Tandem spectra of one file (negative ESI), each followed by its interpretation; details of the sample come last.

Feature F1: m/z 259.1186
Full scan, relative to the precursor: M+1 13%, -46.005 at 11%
259.1177   13 C12H19O6- (precursor)
199.0068   14
146.9388   14
119.0506   56 C8H7O-
111.0811   11 C7H11O-
102.9488   100
87.0084   49 C3H3O3-
59.0133   64 C2H3O2-
Assignment: Best ion formula, uncertain: C12H19O6-. Observed at 9.3 min. Collision energy 40.

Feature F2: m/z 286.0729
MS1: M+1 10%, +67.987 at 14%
218.0865   13 C9H16NO3S- (CHNaO2 lost)
207.2508   2
149.0605   2
122.0614   22 C7H8NO-
119.0507   3
92.0844   3
89.0427   100 C4H9S-
84.0451   23 C4H6NO-
80.0503   10 C5H6N-
76.0222   8 C2H6NS-
Assignment: Likely formula C9H17NO3S ([M-H+HCOONa]-, ion C10H17NNaO5S-). Likely class: Carboxylic acids and derivatives. This ion alone may not settle the call. Observed at 9.4 min. Collision energy 40.

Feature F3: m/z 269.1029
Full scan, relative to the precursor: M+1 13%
269.1034   21 C13H17O6- (precursor)
225.1134   26 C12H17O4- (CO2 lost)
181.1240   100 C11H17O2- (C2O4 lost)
144.0446   14
137.9463   11
92.0858   44
78.9356   10
Assignment: Best ion formula, uncertain: C13H17O6-. Observed at 9.5 min. Collision energy 40.

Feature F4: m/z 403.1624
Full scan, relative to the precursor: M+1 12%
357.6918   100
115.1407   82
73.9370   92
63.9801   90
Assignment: Best ion formula, uncertain: C18H27O10-. A better scan would help confirm this. Some main peaks are unassigned, so the spectrum may be mixed. Observed at 9.6 min. Collision energy 40.

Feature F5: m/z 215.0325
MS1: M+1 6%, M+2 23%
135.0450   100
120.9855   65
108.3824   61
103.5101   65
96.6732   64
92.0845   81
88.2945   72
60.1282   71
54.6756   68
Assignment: Best ion formula, uncertain: C5H12O7P-. Some main peaks are unassigned, so the spectrum may be mixed. Observed at 9.7 min. Collision energy 40.

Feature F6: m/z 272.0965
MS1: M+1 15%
272.0963   36 C12H18NO4S- (precursor)
160.9178   26
124.0073   56 C2H6NO3S-
79.9568   100
Assignment: Likely formula C12H19NO4S ([M-H]-, ion C12H18NO4S-). A better scan would help confirm this. Observed at 9.7 min. Collision energy 40.

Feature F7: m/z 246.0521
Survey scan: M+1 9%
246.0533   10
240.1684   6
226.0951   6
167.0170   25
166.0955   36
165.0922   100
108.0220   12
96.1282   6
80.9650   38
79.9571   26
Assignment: Likely formula C10H14O5S ([M-H]-, ion C10H13O5S-). Likely class: Organic sulfuric acids and derivatives. The selected precursor is its M+1 isotope peak. Observed at 9.8 min. Collision energy 40.

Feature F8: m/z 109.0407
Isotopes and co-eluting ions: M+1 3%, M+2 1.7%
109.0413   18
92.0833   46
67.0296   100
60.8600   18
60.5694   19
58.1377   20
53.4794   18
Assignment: Likely formula C5H6N2O ([M-H]-, ion C5H5N2O-). Some main peaks are unassigned, so the spectrum may be mixed. Observed at 9.8 min. Collision energy 40.

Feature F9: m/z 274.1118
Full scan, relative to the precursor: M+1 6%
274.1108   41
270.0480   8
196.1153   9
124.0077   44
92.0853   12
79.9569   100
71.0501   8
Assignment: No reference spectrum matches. Formula candidates: C12H20NO4S- (score 0.72, explains 68%). The first would be C12H21NO4S as [M-H]-. Under C12H20NO4S-: fragments: 124.0077 C2H6NO3S-, 71.0501 C4H7O-. Observed at 9.9 min. Collision energy 40.

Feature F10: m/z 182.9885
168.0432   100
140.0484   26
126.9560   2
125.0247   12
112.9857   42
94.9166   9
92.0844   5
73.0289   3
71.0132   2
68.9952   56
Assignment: Best ion formula, uncertain: C3HF6O2-. Some main peaks are unassigned, so the spectrum may be mixed. The spectrum may be mixed. Observed at 9.9 min. Collision energy 40.

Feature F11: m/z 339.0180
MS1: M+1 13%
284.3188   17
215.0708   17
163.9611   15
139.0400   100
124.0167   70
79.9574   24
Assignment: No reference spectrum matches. Formula candidates: C14H11O8S- (score 0.36, explains 66%). Observed at 10.0 min. Collision energy 40.

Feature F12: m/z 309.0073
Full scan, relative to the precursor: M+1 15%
309.0071   23 C13H9O7S- (precursor)
229.0500   26 C13H9O4- (SO3 lost)
185.0608   34 C12H9O2-
109.0295   100 C6H5O2-
108.0217   7
79.9569   10
Assignment: Likely formula C13H10O7S ([M-H]-, ion C13H9O7S-). Likely class: Benzene and substituted derivatives. Observed at 10.0 min. Collision energy 40.
Possible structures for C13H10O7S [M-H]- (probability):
3-(2-sulfooxyphenoxy)benzoic acid, O=C(O)c1cccc(Oc2ccccc2OS(=O)(=O)O)c1 (28%)
[2-hydroxy-3-(phenoxycarbonyl)phenyl]oxidanesulfonic acid, O=C(Oc1ccccc1)c1cccc(OS(=O)(=O)O)c1O (5%)
3-(4-sulfooxyphenoxy)benzoic acid, O=C(O)c1cccc(Oc2ccc(OS(=O)(=O)O)cc2)c1 (3%)
not listed (64%)

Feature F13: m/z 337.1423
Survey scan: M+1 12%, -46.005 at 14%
289.8042   4
123.8424   5
96.9694   100 H2O4P-
92.0850   9
78.9586   97 O3P-
Assignment: Best ion formula, uncertain: C14H26O7P-. Observed at 10.1 min. Collision energy 40.

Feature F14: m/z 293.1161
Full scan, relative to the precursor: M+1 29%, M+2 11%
107.9375   10
96.9691   75 H2O4P-
92.0835   14
78.9584   100 O3P-
Assignment: Likely formula C12H23O6P ([M-H]-, ion C12H22O6P-). Observed at 10.2 min. Collision energy 40.

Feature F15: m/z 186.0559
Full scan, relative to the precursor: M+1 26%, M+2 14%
154.2913   7
142.0665   100 C10H8N- (CO2 lost)
101.7209   7
92.0844   49
77.1415   7
62.8174   8
53.8135   7
Assignment: Likely formula C11H9NO2 ([M-H]-, ion C11H8NO2-). A better scan would help confirm this. Observed at 10.4 min. Collision energy 40.
Possible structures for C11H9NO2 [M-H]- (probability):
3-amino-2-naphthoic acid, Nc1cc2ccccc2cc1C(=O)O (26%)
Indoleacrylic acid, O=C(O)C=Cc1c[nH]c2ccccc12 (4%)
not listed (70%)

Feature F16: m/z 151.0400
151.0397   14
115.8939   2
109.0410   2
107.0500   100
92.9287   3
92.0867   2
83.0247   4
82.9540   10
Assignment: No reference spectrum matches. Formula candidates: C8H7O3- (score 0.94, explains 48%). The first would be C8H8O3 as [M-H]-. Neutral losses: CO2 to 107.0500. Observed at 10.5 min. Collision energy 40.

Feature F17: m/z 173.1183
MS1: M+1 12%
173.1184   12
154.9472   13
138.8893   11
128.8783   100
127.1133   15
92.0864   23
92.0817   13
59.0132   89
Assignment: The ion is C9H17O3-. Some main peaks are unassigned, so the spectrum may be mixed. Observed at 10.6 min. Collision energy 40.

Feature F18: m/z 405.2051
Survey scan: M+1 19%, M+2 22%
195.1033   25 C11H15O3-
169.0874   100 C9H13O3-
160.1947   12
125.0975   16 C8H13O-
92.0823   16
91.0355   12
Assignment: [M+Cl]- of C20H34O6; best candidate, uncertain: TXB2, CCCCCC(O)C=CC1OC(O)CC(O)C1CC=CCCCC(=O)O. Observed at 10.8 min. Collision energy 40.
Possible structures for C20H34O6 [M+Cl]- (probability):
TXB2, CCCCCC(O)C=CC1OC(O)CC(O)C1CC=CCCCC(=O)O (66%)
not listed (34%)

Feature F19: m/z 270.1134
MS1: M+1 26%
257.8780   22
145.8978   20
122.0612   100 C7H8NO-
80.0502   47 C5H6N-
Assignment: Likely formula C16H17NO3 ([M-H]-, ion C16H16NO3-). Observed at 10.8 min. Collision energy 40.

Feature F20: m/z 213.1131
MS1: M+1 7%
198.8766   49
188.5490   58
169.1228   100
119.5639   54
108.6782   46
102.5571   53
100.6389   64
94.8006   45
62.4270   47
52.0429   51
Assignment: Likely formula C11H18O4 ([M-H]-, ion C11H17O4-). Some main peaks are unassigned, so the spectrum may be mixed. Observed at 10.9 min. Collision energy 40.

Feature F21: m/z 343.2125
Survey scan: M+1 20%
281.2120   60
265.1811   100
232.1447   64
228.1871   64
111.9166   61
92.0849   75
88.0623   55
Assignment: Best ion formula, uncertain: C18H31O6-. Observed at 11.0 min. Collision energy 40.

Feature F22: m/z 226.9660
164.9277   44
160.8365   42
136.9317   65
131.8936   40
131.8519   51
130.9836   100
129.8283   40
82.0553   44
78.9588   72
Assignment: Likely inorganic or metal-containing ion. The spectrum may be mixed. Observed at 11.1 min. Collision energy 40.

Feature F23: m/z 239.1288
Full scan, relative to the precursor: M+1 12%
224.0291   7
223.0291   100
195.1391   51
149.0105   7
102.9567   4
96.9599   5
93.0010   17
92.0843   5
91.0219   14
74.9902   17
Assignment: Best ion formula, uncertain: C13H19O4-. This spectrum alone may not be enough to confirm it. Some main peaks are unassigned, so the spectrum may be mixed. Observed at 11.1 min. Collision energy 40.

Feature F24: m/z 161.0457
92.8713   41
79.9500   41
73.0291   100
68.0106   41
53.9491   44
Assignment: Best ion formula, uncertain: C6H9O5-. The spectrum may be mixed. Observed at 11.4 min. Collision energy 40.

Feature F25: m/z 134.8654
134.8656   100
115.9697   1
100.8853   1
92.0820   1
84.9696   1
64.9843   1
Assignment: Likely inorganic or metal-containing ion. Observed at 11.4 min. Collision energy 40.

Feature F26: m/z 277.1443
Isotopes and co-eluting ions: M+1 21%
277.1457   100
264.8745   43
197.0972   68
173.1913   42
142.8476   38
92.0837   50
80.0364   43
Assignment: Best ion formula, uncertain: C16H21O4-. Some main peaks are unassigned, so the spectrum may be mixed. Observed at 11.6 min. Collision energy 40.

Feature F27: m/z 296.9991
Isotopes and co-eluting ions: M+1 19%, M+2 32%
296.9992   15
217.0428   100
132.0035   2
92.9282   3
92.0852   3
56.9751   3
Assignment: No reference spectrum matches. Formula candidates: C13H10ClO4S- (score 0.50, explains 61%). The first would be C13H11ClO4S as [M-H]-. Neutral losses: SO3 to 217.0428. Observed at 11.6 min. Collision energy 40.

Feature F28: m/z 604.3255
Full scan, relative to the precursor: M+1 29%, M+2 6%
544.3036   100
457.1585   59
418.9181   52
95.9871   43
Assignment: The ion is C29H51NO10P-. A better scan would help confirm this. Observed at 11.7 min. Collision energy 40.

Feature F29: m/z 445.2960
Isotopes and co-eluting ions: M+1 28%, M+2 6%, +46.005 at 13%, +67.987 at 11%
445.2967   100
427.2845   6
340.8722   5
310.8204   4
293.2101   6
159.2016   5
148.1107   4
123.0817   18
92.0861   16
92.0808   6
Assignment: Best ion formula, uncertain: C27H41O5-. Observed at 11.8 min. Collision energy 40.

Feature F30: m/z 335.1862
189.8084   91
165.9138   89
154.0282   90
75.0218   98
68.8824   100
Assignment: Best ion formula, uncertain: C19H27O5-. Some main peaks are unassigned, so the spectrum may be mixed. Observed at 11.8 min. Collision energy 40.

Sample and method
Organism or sample type: Canis lupus familiaris
MS platform: Thermo Q Exactive Orbitrap
Material: serum
Sample: chromatography: Reversed phase; ACE Excel 2 C18-PFP (100 x 2.1mm, 2um)
Data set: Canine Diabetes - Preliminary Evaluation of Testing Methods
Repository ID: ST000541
